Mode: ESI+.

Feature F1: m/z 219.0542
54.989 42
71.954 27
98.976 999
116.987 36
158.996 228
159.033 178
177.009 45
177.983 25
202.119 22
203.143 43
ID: Likely metal adduct ion. Retention time: 1096 s.

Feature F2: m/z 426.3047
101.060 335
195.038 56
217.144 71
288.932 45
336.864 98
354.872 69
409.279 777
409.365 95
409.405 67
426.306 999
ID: Best ion formula, uncertain: C20H44NO8+. Retention time: 901 s.
Structure candidates for C20H40O8 [M+NH4]+, most likely first: CC(=O)OCC(C)OCC(C)OCC(C)OCC(C)OCC(C)OCC(C)O (in silico), p=11% | other, p=89%
Peaks: 101.060: C5H9O2+ | 217.144: C11H21O4+ | 409.279: C20H41O8+ (NH3 lost) | 426.306: C20H44NO8+ (precursor)

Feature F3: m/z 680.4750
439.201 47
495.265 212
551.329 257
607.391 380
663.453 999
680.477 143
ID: [M+NH4]+ of C42H63O4P; probably Tris(2,4-di-tert-butylphenyl)phosphate, CC(C)(C)c1ccc(OP(=O)(Oc2ccc(C(C)(C)C)cc2C(C)(C)C)Oc2ccc(C(C)(C)C)cc2C(C)(C)C)c(C(C)(C)C)c1 or a near isomer. Retention time: 907 s.
Structure candidates for C42H63O4P [M+NH4]+, most likely first: Tris(2,4-di-tert-butylphenyl)phosphate, CC(C)(C)c1ccc(OP(=O)(Oc2ccc(C(C)(C)C)cc2C(C)(C)C)Oc2ccc(C(C)(C)C)cc2C(C)(C)C)c(C(C)(C)C)c1, p=41% | tris(3,5-ditert-butylphenyl) phosphate, CC(C)(C)c1cc(OP(=O)(Oc2cc(C(C)(C)C)cc(C(C)(C)C)c2)Oc2cc(C(C)(C)C)cc(C(C)(C)C)c2)cc(C(C)(C)C)c1, p=4% | other, p=55%
Peaks: 439.201: C26H32O4P+ | 495.265: C30H40O4P+ | 551.329: C34H48O4P+ | 607.391: C38H56O4P+ (C4H11N lost) | 663.453: C42H64O4P+ (NH3 lost) | 680.477: C42H67NO4P+ (precursor)

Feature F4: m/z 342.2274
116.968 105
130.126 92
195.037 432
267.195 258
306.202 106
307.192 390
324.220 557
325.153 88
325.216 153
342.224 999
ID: Losses from the precursor: H2O + NH3 to 307.192, C2H5NO2 to 267.195. No formula scored well. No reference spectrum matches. Retention time: 699 s.

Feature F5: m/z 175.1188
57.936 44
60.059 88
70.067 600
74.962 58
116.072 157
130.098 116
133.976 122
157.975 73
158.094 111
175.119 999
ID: The ion is C6H15N4O2+. This scan alone may not settle the call. Retention time: 1079 s.

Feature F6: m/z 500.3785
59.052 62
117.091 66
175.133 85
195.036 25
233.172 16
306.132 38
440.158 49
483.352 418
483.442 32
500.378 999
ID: [M+NH4]+ of C24H50O9; a weak lead is PPG (8), CC(O)COC(C)COC(C)COC(C)COC(C)COC(C)COC(C)COC(C)CO or something close to it. Likely class: Organooxygen compounds. Retention time: 884 s.
Structure candidates for C24H50O9 [M+NH4]+, most likely first: PPG (8), CC(O)COC(C)COC(C)COC(C)COC(C)COC(C)COC(C)COC(C)CO, p=9% | CC(O)COC(C)COC(C)COC(C)COCC(C)OCC(C)OCC(C)OCC(C)O, p=7% | OCCCOCCCOCCCOCCCOCCCOCCCOCCCOCCCO, p=6% | other, p=78%
Peaks: 117.091: C6H13O2+ | 175.133: C9H19O3+ | 483.352: C24H51O9+ (NH3 lost) | 500.378: C24H54NO9+ (precursor)

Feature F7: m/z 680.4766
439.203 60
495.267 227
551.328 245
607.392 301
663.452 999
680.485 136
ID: [M+NH4]+ of C42H63O4P; probably Tris(2,4-di-tert-butylphenyl)phosphate, CC(C)(C)c1ccc(OP(=O)(Oc2ccc(C(C)(C)C)cc2C(C)(C)C)Oc2ccc(C(C)(C)C)cc2C(C)(C)C)c(C(C)(C)C)c1 or a near isomer. Likely class: Organic phosphoric acids and derivatives. Retention time: 960 s.
Structure candidates for C42H63O4P [M+NH4]+, most likely first: Tris(2,4-di-tert-butylphenyl)phosphate, CC(C)(C)c1ccc(OP(=O)(Oc2ccc(C(C)(C)C)cc2C(C)(C)C)Oc2ccc(C(C)(C)C)cc2C(C)(C)C)c(C(C)(C)C)c1, p=41% | tris(3,5-ditert-butylphenyl) phosphate, CC(C)(C)c1cc(OP(=O)(Oc2cc(C(C)(C)C)cc(C(C)(C)C)c2)Oc2cc(C(C)(C)C)cc(C(C)(C)C)c2)cc(C(C)(C)C)c1, p=4% | other, p=55%
Peaks: 439.203: C26H32O4P+ | 495.267: C30H40O4P+ | 551.328: C34H48O4P+ | 607.392: C38H56O4P+ (C4H11N lost) | 663.452: C42H64O4P+ (NH3 lost) | 680.485: C42H67NO4P+ (precursor)

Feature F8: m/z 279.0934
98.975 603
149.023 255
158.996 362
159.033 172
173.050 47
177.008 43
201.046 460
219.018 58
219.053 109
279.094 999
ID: The ion is C18H16OP+. Some main peaks are unassigned, so the spectrum may be mixed. Retention time: 1085 s.

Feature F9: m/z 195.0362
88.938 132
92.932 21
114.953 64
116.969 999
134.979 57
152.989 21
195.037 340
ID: Likely inorganic or metal-containing ion. Retention time: 689 s.

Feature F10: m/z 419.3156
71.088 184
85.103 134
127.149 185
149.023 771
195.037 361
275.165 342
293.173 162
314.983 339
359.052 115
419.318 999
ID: [M+H]+ of C26H42O4; probably Diisononyl phthalate, CC(C)CCCCCCOC(=O)c1ccccc1C(=O)OCCCCCCC(C)C or a near isomer. Retention time: 692 s.

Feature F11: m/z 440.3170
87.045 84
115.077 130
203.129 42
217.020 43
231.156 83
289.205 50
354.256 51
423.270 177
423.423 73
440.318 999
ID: Best ion formula, uncertain: C28H42NO3+. Retention time: 808 s.

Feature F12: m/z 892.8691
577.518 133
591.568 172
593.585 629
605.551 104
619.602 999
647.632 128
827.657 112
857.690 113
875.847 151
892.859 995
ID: Best ion formula, uncertain: C57H114NO5+. Retention time: 693 s.
Peaks: 593.585: C39H77O3+ | 619.602: C41H79O3+ | 647.632: C43H83O3+ | 875.847: C57H111O5+ (NH3 lost)

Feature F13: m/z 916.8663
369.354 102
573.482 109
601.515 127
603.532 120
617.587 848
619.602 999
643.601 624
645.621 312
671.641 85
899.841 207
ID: Best ion formula, uncertain: C59H114NO5+. Retention time: 680 s.
Peaks: 369.354: C27H45+ | 603.532: C39H71O4+ | 617.587: C41H77O3+ | 619.602: C41H79O3+ | 643.601: C43H79O3+ | 645.621: C43H81O3+ | 671.641: C45H83O3+ | 899.841: C59H111O5+ (NH3 lost)

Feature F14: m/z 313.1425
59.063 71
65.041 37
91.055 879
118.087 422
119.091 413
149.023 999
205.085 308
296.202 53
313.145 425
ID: [M+H]+ of C19H20O4; probably Benzyl butyl phthalate, CCCCOC(=O)c1ccccc1C(=O)OCc1ccccc1 or a near isomer. Retention time: 1082 s.
Structure candidates for C19H20O4 [M+H]+, most likely first: Benzyl butyl phthalate, CCCCOC(=O)c1ccccc1C(=O)OCc1ccccc1, p=43% | other, p=57%
Peaks: 91.055: C7H7+ | 149.023: C8H5O3+ | 205.085: C12H13O3+ | 313.145: C19H21O4+ (precursor)

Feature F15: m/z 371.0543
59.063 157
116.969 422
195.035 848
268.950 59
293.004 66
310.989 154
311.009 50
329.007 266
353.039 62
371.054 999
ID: Likely metal adduct ion. Retention time: 700 s.

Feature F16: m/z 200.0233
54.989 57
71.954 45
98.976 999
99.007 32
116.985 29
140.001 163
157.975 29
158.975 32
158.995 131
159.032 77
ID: Likely calcium adduct ion: CaC6H10NO4+. Retention time: 1094 s.

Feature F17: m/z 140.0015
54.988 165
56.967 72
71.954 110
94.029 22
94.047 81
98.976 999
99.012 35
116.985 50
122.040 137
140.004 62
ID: Likely inorganic or metal-containing ion. Retention time: 1087 s.

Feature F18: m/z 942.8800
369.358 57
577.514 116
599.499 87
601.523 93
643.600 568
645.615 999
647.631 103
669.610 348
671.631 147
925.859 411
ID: Best ion formula, uncertain: C61H116NO5+. Retention time: 680 s.
Peaks: 601.523: C39H69O4+ | 643.600: C43H79O3+ | 645.615: C43H81O3+ | 647.631: C43H83O3+ | 671.631: C45H83O3+ | 925.859: C61H113O5+ (NH3 lost)

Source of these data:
Species: Homo sapiens
Treatment: aromatase inhibitor therapy
Method: positive mode
Material: serum
Time: 3 months
Clinical group: stopped therapy within 6 months due to arthralgia
Project: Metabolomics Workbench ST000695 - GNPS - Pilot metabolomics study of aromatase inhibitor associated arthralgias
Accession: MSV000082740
